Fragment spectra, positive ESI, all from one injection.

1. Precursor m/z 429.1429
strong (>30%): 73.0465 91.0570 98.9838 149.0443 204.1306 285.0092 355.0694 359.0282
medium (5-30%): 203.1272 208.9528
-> Reads as siloxane background ion. RT = 20.9 min

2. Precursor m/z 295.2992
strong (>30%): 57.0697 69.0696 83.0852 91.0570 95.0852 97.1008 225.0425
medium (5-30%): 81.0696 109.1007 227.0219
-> Likely formula C20H38O ([M+H]+, ion C20H39O+). RT = 21.0 min.
Peak formulas, by exact mass: m/z 109.1007 C8H13+ (C12H26O lost) | m/z 97.1008 C7H13+ (C13H26O lost) | m/z 95.0852 C7H11+ | m/z 83.0852 C6H11+ | m/z 81.0696 C6H9+ | m/z 69.0696 C5H9+ | m/z 57.0697 C4H9+

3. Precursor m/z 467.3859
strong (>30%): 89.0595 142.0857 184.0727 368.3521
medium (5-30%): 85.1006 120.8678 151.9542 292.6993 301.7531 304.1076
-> Low-mass fragments fit 142.0857 C7H12NO2+, 89.0595 C4H9O2+, 85.1006 C6H13+. Formula: undetermined. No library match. RT = 21.0 min

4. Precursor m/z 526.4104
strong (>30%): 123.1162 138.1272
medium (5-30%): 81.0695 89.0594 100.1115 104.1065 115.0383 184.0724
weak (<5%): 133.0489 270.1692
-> Tentative composition C30H56NO6+. RT = 21.0 min.
Peak formulas, by exact mass: m/z 270.1692 C14H24NO4+ | m/z 184.0724 C9H12O4+• | m/z 138.1272 C9H16N+ | m/z 133.0489 C5H9O4+ | m/z 123.1162 C9H15+ | m/z 115.0383 C5H7O3+ | m/z 104.1065 C5H14NO+ | m/z 100.1115 C6H14N+ | m/z 81.0695 C6H9+

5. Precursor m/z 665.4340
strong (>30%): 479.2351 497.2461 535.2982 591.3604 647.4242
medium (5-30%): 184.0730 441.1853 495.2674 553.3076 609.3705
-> Precursor loses C4H8 to 609.3705. Ranked ion formulas (unconfirmed): C48H57O2+ (86% of fragment height). Top candidate: [M+H]+ of C48H56O2. Assuming C48H57O2+: main product ions: 647.4242 C48H55O+, 609.3705 C44H49O2+, 591.3604 C44H47O+, 553.3076 C40H41O2+, 535.2982 C40H39O+, 497.2461 C36H33O2+, 495.2674 C37H35O+, 479.2351 C36H31O+, 441.1853 C32H25O2+. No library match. RT = 21.1 min

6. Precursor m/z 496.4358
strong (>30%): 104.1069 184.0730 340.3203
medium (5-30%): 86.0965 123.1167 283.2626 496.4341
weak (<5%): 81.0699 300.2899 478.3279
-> Low-mass fragments fit 123.1167 C9H15+, 104.1069 C5H14NO+, 86.0965 C5H12N+. Formula: undetermined. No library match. RT = 21.2 min

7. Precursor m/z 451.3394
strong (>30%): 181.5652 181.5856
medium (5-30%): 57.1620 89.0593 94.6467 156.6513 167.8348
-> The ion is C25H48NaO5+. Another ion of the same compound would help confirm this. Some main peaks are unassigned, so the spectrum may be mixed. RT = 21.3 min

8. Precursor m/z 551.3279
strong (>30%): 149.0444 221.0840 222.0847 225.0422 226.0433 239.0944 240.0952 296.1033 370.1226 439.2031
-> Formula: undetermined. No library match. RT = 21.3 min

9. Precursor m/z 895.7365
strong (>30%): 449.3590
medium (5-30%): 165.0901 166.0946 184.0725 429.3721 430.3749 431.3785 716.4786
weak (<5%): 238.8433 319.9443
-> Tentative composition C55H100NaO7+. RT = 21.7 min.
Peak formulas, by exact mass: m/z 449.3590 C26H50NaO4+ | m/z 429.3721 C29H49O2+ | m/z 184.0725 C9H12O4+• | m/z 165.0901 C10H13O2+

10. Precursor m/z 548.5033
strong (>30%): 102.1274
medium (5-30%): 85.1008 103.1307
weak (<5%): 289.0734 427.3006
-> Ranked ion formulas (unconfirmed): C35H66NO3+ (72% of fragment height). Top candidate: [M+H]+ of C35H65NO3. Assuming C35H66NO3+: assigned ions: 102.1274 C6H16N+, 85.1008 C6H13+. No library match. RT = 21.7 min

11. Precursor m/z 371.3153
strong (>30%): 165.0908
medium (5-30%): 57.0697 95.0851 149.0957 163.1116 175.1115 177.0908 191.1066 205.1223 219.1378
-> Ranked ion formulas (unconfirmed): C22H43O4+ (83% of fragment height). Top candidate: [M+H]+ of C22H42O4. Assuming C22H43O4+: fragment formulas: 175.1115 C12H15O+, 165.0908 C10H13O2+, 163.1116 C11H15O+, 149.0957 C10H13O+, 95.0851 C7H11+, 57.0697 C4H9+. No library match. RT = 21.7 min

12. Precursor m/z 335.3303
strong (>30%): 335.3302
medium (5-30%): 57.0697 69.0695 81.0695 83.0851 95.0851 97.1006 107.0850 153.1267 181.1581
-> Tentative composition C23H43O+. RT = 21.8 min.
Peak formulas, by exact mass: m/z 335.3302 precursor | m/z 181.1581 C12H21O+ (C11H22 lost) | m/z 153.1267 C10H17O+ (C13H26 lost) | m/z 107.0850 C8H11+ | m/z 97.1006 C7H13+ | m/z 95.0851 C7H11+ | m/z 83.0851 C6H11+ | m/z 81.0695 C6H9+ | m/z 69.0695 C5H9+ | m/z 57.0697 C4H9+

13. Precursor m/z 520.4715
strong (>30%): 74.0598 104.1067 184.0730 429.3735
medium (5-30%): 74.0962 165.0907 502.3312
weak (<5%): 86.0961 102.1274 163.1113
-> Low-mass fragments fit 165.0907 C10H13O2+, 104.1067 C5H14NO+, 74.0962 C4H12N+, 74.0598 C3H8NO+. Formula: undetermined. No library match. RT = 21.8 min

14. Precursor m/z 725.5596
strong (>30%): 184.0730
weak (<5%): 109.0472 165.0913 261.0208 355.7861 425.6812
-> Probably SM 36:4;O2, C41H77N2O6P, as [M+H]+. RT = 22.1 min.
Peak formulas, by exact mass: m/z 184.0730 C5H15NO4P+

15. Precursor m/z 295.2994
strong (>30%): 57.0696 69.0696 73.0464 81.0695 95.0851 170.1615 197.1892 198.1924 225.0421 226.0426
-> Likely formula C20H38O ([M+H]+, ion C20H39O+). RT = 22.1 min.
Candidates for C20H38O [M+H]+, with the chance of each: icos-11-en-3-one, CCCCCCCCC=CCCCCCCCC(=O)CC, p=21% | none of these, p=79%
Peak formulas, by exact mass: m/z 197.1892 C13H25O+ (C7H14 lost) | m/z 95.0851 C7H11+ | m/z 81.0695 C6H9+ | m/z 69.0696 C5H9+ | m/z 57.0696 C4H9+

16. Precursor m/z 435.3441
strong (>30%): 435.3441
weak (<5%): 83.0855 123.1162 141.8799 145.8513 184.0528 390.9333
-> The ion is C25H48NaO4+. Another ion of the same compound would help confirm this. RT = 22.2 min

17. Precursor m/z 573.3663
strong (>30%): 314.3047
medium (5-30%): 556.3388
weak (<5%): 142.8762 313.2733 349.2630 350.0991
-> Precursor loses NH3 to 556.3388. Ranked ion formulas (unconfirmed): C34H50N2NaO4+ (81% of fragment height). Top candidate: [M+Na]+ of C34H50N2O4. Assuming C34H50N2NaO4+: fragments: 556.3388 C34H47NNaO4+, 314.3047 C19H40NO2+, 313.2733 C19H37O3+. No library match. RT = 22.2 min

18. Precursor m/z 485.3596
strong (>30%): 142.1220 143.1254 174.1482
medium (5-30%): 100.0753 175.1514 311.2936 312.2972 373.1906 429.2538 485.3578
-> Low-mass fragments fit 174.1482 C9H20NO2+, 142.1220 C8H16NO+, 100.0753 C5H10NO+. Formula: undetermined. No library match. RT = 22.2 min

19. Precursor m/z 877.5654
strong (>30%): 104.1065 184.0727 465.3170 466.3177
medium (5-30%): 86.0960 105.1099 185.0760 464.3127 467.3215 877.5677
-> Low-mass fragments fit 104.1065 C5H14NO+, 86.0960 C5H12N+. Formula: undetermined. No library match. RT = 22.3 min

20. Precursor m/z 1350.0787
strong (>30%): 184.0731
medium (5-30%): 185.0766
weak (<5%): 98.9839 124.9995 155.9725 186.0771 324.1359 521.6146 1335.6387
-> Probably SM 32:1;O2, C37H75N2O6P, as [2M+H]+. Another ion of the same compound would help confirm this. RT = 22.4 min.
Peak formulas, by exact mass: m/z 184.0731 C5H15NO4P+

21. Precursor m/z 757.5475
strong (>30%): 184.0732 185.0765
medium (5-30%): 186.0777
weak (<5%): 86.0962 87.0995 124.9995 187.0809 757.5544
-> Ranked ion formulas (unconfirmed): C41H78N2O8P+ (90% of fragment height). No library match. RT = 22.5 min

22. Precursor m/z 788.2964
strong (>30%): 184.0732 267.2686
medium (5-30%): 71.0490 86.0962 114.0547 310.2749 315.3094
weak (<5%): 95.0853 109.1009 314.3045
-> Low-mass fragments fit 114.0547 C5H8NO2+, 86.0962 C5H12N+, 71.0490 C4H7O+. Formula: undetermined. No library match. RT = 22.5 min

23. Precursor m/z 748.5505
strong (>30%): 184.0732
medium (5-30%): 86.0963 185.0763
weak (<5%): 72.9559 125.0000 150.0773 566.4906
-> Probably PC 32:1;O, C40H78NO9P, as [M+H]+. RT = 22.5 min.
Peak formulas, by exact mass: m/z 184.0732 C5H15NO4P+ | m/z 86.0963 C5H12N+

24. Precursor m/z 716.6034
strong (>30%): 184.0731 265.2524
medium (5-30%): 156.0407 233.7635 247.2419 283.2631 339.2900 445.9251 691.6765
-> Ranked ion formulas (unconfirmed): C41H82NO8+ (80% of fragment height). Top candidate: [M+H]+ of C41H81NO8. Assuming C41H82NO8+: assigned ions: 283.2631 C18H35O2+, 265.2524 C18H33O+, 247.2419 C18H31+. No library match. RT = 22.5 min

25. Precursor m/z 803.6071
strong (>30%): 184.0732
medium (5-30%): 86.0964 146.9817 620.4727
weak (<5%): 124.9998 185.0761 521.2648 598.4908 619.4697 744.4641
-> A weak lead: SM 42:7;O2, C47H83N2O6P, [M+H]+. RT = 22.6 min.
Peak formulas, by exact mass: m/z 184.0732 C5H15NO4P+ | m/z 86.0964 C5H12N+

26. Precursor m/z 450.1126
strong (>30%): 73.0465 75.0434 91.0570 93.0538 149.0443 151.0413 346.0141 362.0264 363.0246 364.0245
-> Low-mass fragments fit 149.0443 C5H9O5+, 93.0538 C3H9O3+, 75.0434 C3H7O2+. Formula: undetermined. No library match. RT = 22.6 min

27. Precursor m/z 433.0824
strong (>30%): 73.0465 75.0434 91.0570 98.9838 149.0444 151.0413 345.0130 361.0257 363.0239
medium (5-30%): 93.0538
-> Low-mass fragments fit 149.0444 C5H9O5+, 93.0538 C3H9O3+, 75.0434 C3H7O2+. Formula: undetermined. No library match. RT = 22.6 min

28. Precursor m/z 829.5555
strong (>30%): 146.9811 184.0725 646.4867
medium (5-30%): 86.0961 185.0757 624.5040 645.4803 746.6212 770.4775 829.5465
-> The ion is C46H80NNaO8P+. Class: Glycerophospholipids. What was isolated is the M+1 isotope of that ion. RT = 22.7 min

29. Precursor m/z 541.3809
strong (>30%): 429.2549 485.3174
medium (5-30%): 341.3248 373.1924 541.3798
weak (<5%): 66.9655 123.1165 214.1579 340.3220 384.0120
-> Tentative composition C34H54O3P+. RT = 22.8 min.
Peak formulas, by exact mass: m/z 541.3798 precursor | m/z 485.3174 C30H46O3P+ (C4H8 lost) | m/z 429.2549 C26H38O3P+ (C8H16 lost) | m/z 373.1924 C22H30O3P+ (C12H24 lost)

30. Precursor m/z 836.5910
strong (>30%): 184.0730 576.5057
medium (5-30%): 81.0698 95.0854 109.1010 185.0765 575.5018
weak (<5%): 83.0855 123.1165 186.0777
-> Low-mass fragments fit 109.1010 C8H13+, 95.0854 C7H11+, 81.0698 C6H9+. Formula: undetermined. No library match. RT = 23.0 min

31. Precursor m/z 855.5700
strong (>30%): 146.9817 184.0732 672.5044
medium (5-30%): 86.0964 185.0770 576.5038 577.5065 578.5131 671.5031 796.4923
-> Precursor loses C3H9N to 796.4923. Low-mass fragments fit 86.0964 C5H12N+. Formula: undetermined. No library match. RT = 23.0 min

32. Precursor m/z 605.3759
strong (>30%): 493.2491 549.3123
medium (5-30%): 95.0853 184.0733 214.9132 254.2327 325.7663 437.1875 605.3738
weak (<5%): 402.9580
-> Precursor loses C4H8 to 549.3123. Low-mass fragments fit 95.0853 C7H11+. Formula: undetermined. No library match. RT = 23.0 min

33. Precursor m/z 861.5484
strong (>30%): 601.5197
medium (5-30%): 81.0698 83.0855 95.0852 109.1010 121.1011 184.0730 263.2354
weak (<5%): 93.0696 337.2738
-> The ion is C45H82O13P+. RT = 23.0 min

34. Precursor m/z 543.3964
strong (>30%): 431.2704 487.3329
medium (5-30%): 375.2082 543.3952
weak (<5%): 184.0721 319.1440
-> Precursor loses C4H8 to 487.3329. Ranked ion formulas (unconfirmed): C34H56O3P+ (94% of fragment height). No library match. RT = 23.2 min

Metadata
Sample origin: Homo sapiens
Acquired on: Orbitrap Eclipse
Study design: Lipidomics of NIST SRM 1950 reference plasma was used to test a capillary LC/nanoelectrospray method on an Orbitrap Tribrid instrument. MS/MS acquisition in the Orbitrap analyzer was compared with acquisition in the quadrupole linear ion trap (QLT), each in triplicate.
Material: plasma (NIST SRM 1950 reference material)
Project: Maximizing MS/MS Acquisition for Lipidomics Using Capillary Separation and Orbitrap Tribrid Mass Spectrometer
